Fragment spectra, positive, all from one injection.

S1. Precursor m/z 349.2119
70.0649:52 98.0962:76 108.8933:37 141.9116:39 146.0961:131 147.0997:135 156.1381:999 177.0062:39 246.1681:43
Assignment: Best ion formula, uncertain: C19H29N2O4+. Retention time: 260 s.
Peak formulas, by exact mass: 70.0649: C4H8N+; 98.0962: C6H12N+; 146.0961: C10H12N+; 156.1381: C9H18NO+

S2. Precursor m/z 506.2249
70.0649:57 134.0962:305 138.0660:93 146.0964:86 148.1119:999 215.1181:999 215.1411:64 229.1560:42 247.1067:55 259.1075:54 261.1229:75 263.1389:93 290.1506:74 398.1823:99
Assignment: Small ions: 148.1119 C10H14N+, 146.0964 C10H12N+, 138.0660 C6H8N3O+, 134.0962 C9H12N+, 70.0649 C4H8N+. Ranked ion formulas (unconfirmed): C23H32N5O8+ 0.19. Retention time: 223 s.

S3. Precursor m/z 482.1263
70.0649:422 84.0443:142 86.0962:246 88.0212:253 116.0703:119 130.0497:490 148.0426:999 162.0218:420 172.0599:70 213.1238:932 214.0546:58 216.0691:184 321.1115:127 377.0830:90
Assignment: Small ions: 130.0497 C5H8NO3+, 116.0703 C5H10NO2+, 86.0962 C5H12N+, 84.0443 C4H6NO+, 70.0649 C4H8N+. Retention time: 207 s.

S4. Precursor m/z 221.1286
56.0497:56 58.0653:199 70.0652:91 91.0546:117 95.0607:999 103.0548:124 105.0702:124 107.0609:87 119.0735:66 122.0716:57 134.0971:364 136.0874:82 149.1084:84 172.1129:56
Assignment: Ion C12H17N2O2+, likely [M+H]+ of C12H16N2O2; structure open. Retention time: 205 s.
Peak formulas, by exact mass: 56.0497: C3H6N+; 58.0653: C3H8N+; 70.0652: C4H8N+; 91.0546: C7H7+; 95.0607: C5H7N2+; 103.0548: C8H7+; 105.0702: C8H9+; 107.0609: C6H7N2+; 134.0971: C9H12N+

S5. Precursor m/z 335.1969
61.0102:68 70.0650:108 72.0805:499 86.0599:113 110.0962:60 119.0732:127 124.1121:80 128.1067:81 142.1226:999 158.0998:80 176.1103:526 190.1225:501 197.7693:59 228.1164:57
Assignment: Ion C18H27N2O4+, likely [M+H]+ of C18H26N2O4; structure open. Class: Carboxylic acids and derivatives. Retention time: 230 s.
Structure candidates for C18H26N2O4 [M+H]+, most likely first: 0.14 CC(=O)C(C)NC(Cc1ccccc1)C(=O)NC(C(=O)O)C(C)C (in silico); 0.86 not listed
Peak formulas, by exact mass: 70.0650: C4H8N+; 72.0805: C4H10N+; 86.0599: C4H8NO+; 110.0962: C7H12N+; 119.0732: C8H9N+•; 124.1121: C8H14N+; 128.1067: C7H14NO+; 142.1226: C8H16NO+; 190.1225: C12H16NO+

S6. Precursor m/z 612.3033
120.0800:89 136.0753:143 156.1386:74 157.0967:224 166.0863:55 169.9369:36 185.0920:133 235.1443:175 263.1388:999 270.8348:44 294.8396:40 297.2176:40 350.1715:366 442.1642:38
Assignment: Best ion formula, uncertain: C31H42N5O8+. Retention time: 265 s.
Peak formulas, by exact mass: 120.0800: C8H10N+; 136.0753: C8H10NO+; 156.1386: C9H18NO+; 157.0967: C7H13N2O2+; 166.0863: C9H12NO2+; 185.0920: C8H13N2O3+; 235.1443: C13H19N2O2+; 263.1388: C14H19N2O3+; 297.2176: C16H29N2O3+; 350.1715: C17H24N3O5+

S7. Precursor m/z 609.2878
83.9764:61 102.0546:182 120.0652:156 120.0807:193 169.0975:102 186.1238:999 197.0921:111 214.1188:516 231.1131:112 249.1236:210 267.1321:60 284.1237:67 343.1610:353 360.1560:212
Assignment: Small ions: 120.0807 C8H10N+, 120.0652 C4H10NO3+, 102.0546 C4H8NO2+. Retention time: 201 s.

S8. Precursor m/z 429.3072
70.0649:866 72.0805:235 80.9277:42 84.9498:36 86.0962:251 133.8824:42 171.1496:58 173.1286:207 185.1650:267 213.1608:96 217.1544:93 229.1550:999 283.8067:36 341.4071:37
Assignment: Ion C21H41N4O5+, likely [M+H]+ of C21H40N4O5; structure open. A better scan would help confirm this. Retention time: 245 s.
Peak formulas, by exact mass: 70.0649: C4H8N+; 72.0805: C4H10N+; 86.0962: C5H12N+; 171.1496: C9H19N2O+; 173.1286: C8H17N2O2+; 185.1650: C10H21N2O+; 217.1544: C10H21N2O3+; 229.1550: C11H21N2O3+

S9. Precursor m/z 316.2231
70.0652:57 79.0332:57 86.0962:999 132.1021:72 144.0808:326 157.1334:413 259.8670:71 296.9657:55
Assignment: Ion C15H30N3O4+, likely [M+H]+ of C15H29N3O4; structure open. Retention time: 238 s.
Peak formulas, by exact mass: 70.0652: C4H8N+; 86.0962: C5H12N+; 132.1021: C6H14NO2+; 144.0808: C10H10N+; 157.1334: C8H17N2O+

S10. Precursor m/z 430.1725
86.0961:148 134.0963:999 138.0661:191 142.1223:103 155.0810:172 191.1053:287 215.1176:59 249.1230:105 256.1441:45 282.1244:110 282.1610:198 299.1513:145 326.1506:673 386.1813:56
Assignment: Small ions: 155.0810 C7H11N2O2+, 142.1223 C8H16NO+, 138.0661 C6H8N3O+, 134.0963 C9H12N+, 86.0961 C5H12N+. Ranked ion formulas (unconfirmed): C20H24N5O6+ 0.42. Retention time: 281 s.

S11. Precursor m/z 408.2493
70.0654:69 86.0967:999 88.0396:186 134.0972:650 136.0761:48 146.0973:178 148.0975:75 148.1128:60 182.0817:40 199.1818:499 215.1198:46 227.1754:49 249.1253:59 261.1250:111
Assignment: Ion C21H34N3O5+, likely [M+H]+ of C21H33N3O5; structure open. Retention time: 227 s.
Structure candidates for C21H33N3O5 [M+H]+, most likely first: 0.19 Leu-Ile-Tyr, CCC(C)C(NC(=O)C(N)CC(C)C)C(=O)NC(Cc1ccc(O)cc1)C(=O)O; 0.16 Ile-Leu-Tyr, CCC(C)C(N)C(=O)NC(CC(C)C)C(=O)NC(Cc1ccc(O)cc1)C(=O)O; 0.12 Ile-Ile-Tyr, CCC(C)C(N)C(=O)NC(C(=O)NC(Cc1ccc(O)cc1)C(=O)O)C(C)CC; 0.09 Leu-Leu-Tyr, CC(C)CC(N)C(=O)NC(CC(C)C)C(=O)NC(Cc1ccc(O)cc1)C(=O)O; 0.44 not listed
Peak formulas, by exact mass: 70.0654: C4H8N+; 86.0967: C5H12N+; 88.0396: C3H6NO2+; 134.0972: C9H12N+; 136.0761: C8H10NO+; 148.0975: C6H14NO3+; 148.1128: C10H14N+; 227.1754: C12H23N2O2+

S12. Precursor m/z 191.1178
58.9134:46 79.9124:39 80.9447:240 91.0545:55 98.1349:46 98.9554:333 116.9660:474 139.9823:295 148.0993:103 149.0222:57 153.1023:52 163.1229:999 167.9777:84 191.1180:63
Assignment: Best ion formula, uncertain: C11H15N2O+. Much of the strong signal is not assigned to this ion. Retention time: 213 s.

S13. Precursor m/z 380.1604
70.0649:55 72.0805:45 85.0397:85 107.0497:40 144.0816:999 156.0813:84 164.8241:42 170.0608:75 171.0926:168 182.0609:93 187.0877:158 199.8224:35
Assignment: Small ions: 85.0397 C3H5N2O+, 70.0649 C4H8N+. Retention time: 240 s.

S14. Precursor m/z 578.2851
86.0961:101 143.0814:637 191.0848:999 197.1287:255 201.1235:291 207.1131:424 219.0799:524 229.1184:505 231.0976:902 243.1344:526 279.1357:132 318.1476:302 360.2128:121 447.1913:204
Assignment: Small ions: 143.0814 C6H11N2O2+, 86.0961 C5H12N+. Retention time: 255 s.

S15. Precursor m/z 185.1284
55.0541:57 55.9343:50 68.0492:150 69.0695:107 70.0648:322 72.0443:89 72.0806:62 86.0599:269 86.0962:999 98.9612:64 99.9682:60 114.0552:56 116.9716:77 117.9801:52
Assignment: Ion C9H17N2O2+, likely [M+H]+ of C9H16N2O2; structure open. Retention time: 232 s.
Structure candidates, most likely first: 0.17 3-methyl-6-(2-methylpropyl)piperazine-2,5-dione, CC(C)CC1NC(=O)C(C)NC1=O as [M+H]+; 0.05 3-[(2S)-Butan-2-yl]-6-methylpiperazine-2,5-dione, CCC(C)C1NC(=O)C(C)NC1=O as [M+H]+; 0.04 Leu-ala, CC(C)CC(N)C(=O)NC(C)C(=O)O as [M+H-H2O]+; 0.74 not listed
Peak formulas, by exact mass: 55.0541: C4H7+; 68.0492: C4H6N+; 69.0695: C5H9+; 70.0648: C4H8N+; 72.0443: C3H6NO+; 72.0806: C4H10N+; 86.0599: C4H8NO+; 86.0962: C5H12N+; 114.0552: C5H8NO2+

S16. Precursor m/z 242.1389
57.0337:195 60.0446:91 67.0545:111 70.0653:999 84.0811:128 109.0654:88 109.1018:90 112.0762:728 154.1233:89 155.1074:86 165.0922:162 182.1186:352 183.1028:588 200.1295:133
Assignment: Ion C12H20NO4+, likely [M+H]+ of C12H19NO4; structure open. Retention time: 231 s.
Peak formulas, by exact mass: 57.0337: C3H5O+; 60.0446: C2H6NO+; 67.0545: C5H7+; 70.0653: C4H8N+; 84.0811: C5H10N+; 109.0654: C7H9O+; 109.1018: C8H13+; 112.0762: C6H10NO+; 154.1233: C9H16NO+; 155.1074: C9H15O2+

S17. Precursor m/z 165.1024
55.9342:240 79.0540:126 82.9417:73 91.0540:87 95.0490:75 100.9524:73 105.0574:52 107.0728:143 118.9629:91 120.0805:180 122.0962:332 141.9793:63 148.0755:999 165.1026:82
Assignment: Ion C9H13N2O+, likely [M+H]+ of C9H12N2O; structure open. Retention time: 224 s.
Structure candidates for C9H12N2O [M+H]+, most likely first: 0.13 2-methyl-4-(methylamino)benzamide, CNc1ccc(C(N)=O)c(C)c1; 0.04 4-(dimethylamino)benzamide, CN(C)c1ccc(C(N)=O)cc1; 0.83 not listed
Peak formulas, by exact mass: 79.0540: C6H7+; 91.0540: C7H7+; 95.0490: C6H7O+; 107.0728: C7H9N+•; 120.0805: C8H10N+; 122.0962: C8H12N+; 148.0755: C9H10NO+; 165.1026: C9H13N2O+ precursor

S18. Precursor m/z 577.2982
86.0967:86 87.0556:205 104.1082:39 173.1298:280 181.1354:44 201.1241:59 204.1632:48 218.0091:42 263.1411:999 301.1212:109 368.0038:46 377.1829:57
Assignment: Best ion formula, uncertain: C27H41N6O8+. Retention time: 269 s.
Peak formulas, by exact mass: 86.0967: C5H12N+; 87.0556: C3H7N2O+; 263.1411: C17H17N3+•; 301.1212: C21H17O2+

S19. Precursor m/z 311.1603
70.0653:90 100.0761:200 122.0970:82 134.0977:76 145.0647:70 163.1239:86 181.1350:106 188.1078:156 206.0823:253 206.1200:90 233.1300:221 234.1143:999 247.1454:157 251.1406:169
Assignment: Best ion formula, uncertain: C15H23N2O5+. This ion alone may not settle the call. Retention time: 239 s.

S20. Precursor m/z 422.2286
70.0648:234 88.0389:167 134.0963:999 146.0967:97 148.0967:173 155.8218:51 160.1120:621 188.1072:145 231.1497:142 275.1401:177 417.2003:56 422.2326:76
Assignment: Best ion formula, uncertain: C21H32N3O6+. This ion alone may not settle the call. Retention time: 260 s.
Peak formulas, by exact mass: 70.0648: C4H8N+; 88.0389: C3H6NO2+; 134.0963: C9H12N+; 146.0967: C10H12N+; 148.0967: C6H14NO3+; 160.1120: C11H14N+; 188.1072: C12H14NO+; 231.1497: C14H19N2O+; 422.2326: C21H32N3O6+ precursor

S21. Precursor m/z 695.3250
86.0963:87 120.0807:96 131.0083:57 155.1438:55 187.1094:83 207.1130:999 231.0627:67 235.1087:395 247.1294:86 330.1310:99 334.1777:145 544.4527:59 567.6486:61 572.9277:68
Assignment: Small ions: 120.0807 C8H10N+, 86.0963 C5H12N+. Retention time: 280 s.

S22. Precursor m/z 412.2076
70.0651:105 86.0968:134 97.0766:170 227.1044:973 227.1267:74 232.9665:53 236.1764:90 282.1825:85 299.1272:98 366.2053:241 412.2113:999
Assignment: Small ions: 86.0968 C5H12N+, 70.0651 C4H8N+. Retention time: 233 s.

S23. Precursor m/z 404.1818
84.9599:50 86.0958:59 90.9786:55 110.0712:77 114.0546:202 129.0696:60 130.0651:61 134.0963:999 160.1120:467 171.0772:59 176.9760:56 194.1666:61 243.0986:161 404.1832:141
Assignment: Small ions: 160.1120 C11H14N+, 134.0963 C9H12N+, 130.0651 C9H8N+, 129.0696 C10H9+, 114.0546 C5H8NO2+, 110.0712 C5H8N3+, 86.0958 C5H12N+. Retention time: 271 s.

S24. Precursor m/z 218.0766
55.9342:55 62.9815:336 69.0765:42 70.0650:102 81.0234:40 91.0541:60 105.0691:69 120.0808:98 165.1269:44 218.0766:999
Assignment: Best ion formula, uncertain: C7H12N3O5+. May be an in-source fragment. Retention time: 221 s.

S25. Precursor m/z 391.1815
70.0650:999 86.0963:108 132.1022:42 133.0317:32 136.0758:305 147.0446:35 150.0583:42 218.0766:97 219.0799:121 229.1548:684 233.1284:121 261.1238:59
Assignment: Ranked ion formulas (unconfirmed): C17H32N2O4PS+ 0.55. Top candidate: [M+H]+ of C17H31N2O4PS. Assuming C17H32N2O4PS+: assigned ions: 136.0758 C8H10NO+, 86.0963 C5H12N+, 70.0650 C4H8N+. Retention time: 222 s.

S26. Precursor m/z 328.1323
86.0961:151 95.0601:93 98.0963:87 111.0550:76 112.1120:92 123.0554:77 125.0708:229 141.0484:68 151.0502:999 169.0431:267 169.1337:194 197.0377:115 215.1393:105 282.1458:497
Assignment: Small ions: 169.1337 C9H17N2O+, 125.0708 C6H9N2O+, 123.0554 C6H7N2O+, 112.1120 C7H14N+, 111.0550 C5H7N2O+, 98.0963 C6H12N+, 95.0601 C5H7N2+, 86.0961 C5H12N+. Retention time: 253 s.

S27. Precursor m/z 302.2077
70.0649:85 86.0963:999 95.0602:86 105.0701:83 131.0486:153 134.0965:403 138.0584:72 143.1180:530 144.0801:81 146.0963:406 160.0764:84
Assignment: Best ion formula, uncertain: C14H28N3O4+. A better scan would help confirm this. Retention time: 243 s.
Structure candidates for C14H27N3O4 [M+H]+, most likely first: 0.11 Gly-Ile-Ile, CCC(C)C(NC(=O)C(NC(=O)CN)C(C)CC)C(=O)O; 0.03 Gly-Leu-Ile, CCC(C)C(NC(=O)C(CC(C)C)NC(=O)CN)C(=O)O; 0.03 Gly-Ile-Leu, CCC(C)C(NC(=O)CN)C(=O)NC(CC(C)C)C(=O)O; 0.83 not listed
Peak formulas, by exact mass: 70.0649: C4H8N+; 86.0963: C5H12N+; 95.0602: C5H7N2+; 105.0701: C8H9+; 131.0486: C9H7O+; 134.0965: C9H12N+; 143.1180: C7H15N2O+; 144.0801: C10H10N+; 146.0963: C10H12N+; 160.0764: C10H10NO+

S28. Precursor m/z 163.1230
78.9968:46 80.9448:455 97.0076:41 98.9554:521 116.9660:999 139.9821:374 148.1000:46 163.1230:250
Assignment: Best ion formula, uncertain: C10H15N2+. May be an in-source fragment. Much of the strong signal is not assigned to this ion. Retention time: 212 s.

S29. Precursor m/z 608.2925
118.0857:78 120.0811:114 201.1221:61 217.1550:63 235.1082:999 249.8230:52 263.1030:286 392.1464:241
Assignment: Best ion formula, uncertain: C28H42N5O10+. Retention time: 264 s.
Structure candidates for C28H41N5O10 [M+H]+, most likely first: 0.12 CC(C)C(N)C(=O)NC(C(=O)NC(CC(=O)O)C(=O)NC(Cc1ccccc1)C(=O)NC(CCC(=O)O)C(=O)O)C(C)C (in silico); 0.88 not listed
Peak formulas, by exact mass: 118.0857: C5H12NO2+; 120.0811: C8H10N+; 217.1550: C10H21N2O3+; 235.1082: C12H15N2O3+; 263.1030: C13H15N2O4+; 392.1464: C20H24O8+•

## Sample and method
Organism or sample type: Amycolatopsis japonicum
Acquired on: Orbitrap ID-X
Preparation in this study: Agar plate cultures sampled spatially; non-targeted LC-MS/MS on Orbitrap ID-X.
Genotype: EDDS gene deletion mutant
Setting: agar plate
Title: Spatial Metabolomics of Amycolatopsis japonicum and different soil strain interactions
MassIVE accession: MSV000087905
